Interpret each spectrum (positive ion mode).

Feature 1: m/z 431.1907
237.149 = 1000 (C14H21O3+); 177.128 = 223 (C12H17O+); 238.155 = 173; 135.080 = 170 (C9H11O+); 181.087 = 102 (C10H13O3+); 219.140 = 102
113.024 = 91 (C5H5O3+); 195.103 = 74; 163.075 = 72 (C10H11O2+); 159.117 = 69 (C12H15+); 177.087 = 64; 93.069 = 62 (C7H9+)
147.076 = 53; 117.069 = 51 (C9H9+)
Result: Ion C20H31O10+, likely [M+H]+ of C20H30O10; structure open. Confidence 0.72. Retention time: 3.0 min.

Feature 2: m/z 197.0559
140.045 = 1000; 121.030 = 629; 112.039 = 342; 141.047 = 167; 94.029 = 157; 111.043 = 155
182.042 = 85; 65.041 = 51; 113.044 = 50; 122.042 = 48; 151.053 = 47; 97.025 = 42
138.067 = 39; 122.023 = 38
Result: Small ions: 140.045 C5H6N3O2+, 112.039 C5H6NO2+, 94.029 C5H4NO+. Formula: undetermined. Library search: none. Retention time: 0.8 min.

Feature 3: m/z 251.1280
145.029 = 1000; 177.055 = 683 (C10H9O3+); 117.034 = 526 (C8H5O+); 149.060 = 351 (C9H9O2+); 145.065 = 172 (C10H9O+); 89.039 = 82 (C7H5+)
150.063 = 79; 146.033 = 77; 147.080 = 65 (C10H11O+); 129.070 = 64 (C10H9+); 173.061 = 51 (C11H9O2+); 135.043 = 47
178.057 = 44; 115.053 = 44
Result: Ion C14H19O4+, likely [M+H]+ of C14H18O4; structure open. Confidence 0.91. Retention time: 2.6 min.
Candidates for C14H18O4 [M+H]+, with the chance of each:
  butyl (E)-3-(4-hydroxy-3-methoxyphenyl)prop-2-enoate, CCCCOC(=O)C=Cc1ccc(O)c(OC)c1 (18%)
  COc1cc(C=CC(=O)OCC(C)C)ccc1O (13%)
  butan-2-yl (E)-3-(4-hydroxy-3-methoxyphenyl)prop-2-enoate, CCC(C)OC(=O)C=Cc1ccc(O)c(OC)c1 (11%)
  tert-butyl (E)-3-(4-hydroxy-3-methoxyphenyl)prop-2-enoate, COc1cc(C=CC(=O)OC(C)(C)C)ccc1O (9%)
  COc1ccc(C=CC(=O)OCC(C)C)cc1O (3%)
  not listed (46%)

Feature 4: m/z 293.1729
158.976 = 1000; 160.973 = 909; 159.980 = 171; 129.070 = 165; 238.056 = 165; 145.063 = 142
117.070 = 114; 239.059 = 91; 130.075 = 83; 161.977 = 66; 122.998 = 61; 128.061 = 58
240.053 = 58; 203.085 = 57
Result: Small ions: 129.070 C10H9+, 117.070 C9H9+. Formula: undetermined. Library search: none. Retention time: 4.6 min.

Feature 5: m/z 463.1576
203.070 = 1000 (C12H11O3+); 288.161 = 891; 137.060 = 202 (C8H9O2+); 289.160 = 122; 204.073 = 104; 152.104 = 79
287.127 = 62 (C17H19O4+); 175.074 = 43
Result: Ion C21H28NaO10+, likely [M+Na]+ of C21H28O10; structure open. A better scan would help confirm this. Confidence 0.83. Retention time: 3.9 min.
Candidates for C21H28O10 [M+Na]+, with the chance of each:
  gamma-CEHC glucuronide, Cc1c(OC2OC(C(=O)O)C(O)C(O)C2O)cc2c(c1C)OC(C)(CCC(=O)O)CC2 (36%)
  not listed (64%)

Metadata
Organism or sample type: Homo sapiens
Mass spectrometer: maXis
Treatment: storage in freezer for 3 months
Material: urine
Data set: Urine Storage Study 5.16.22
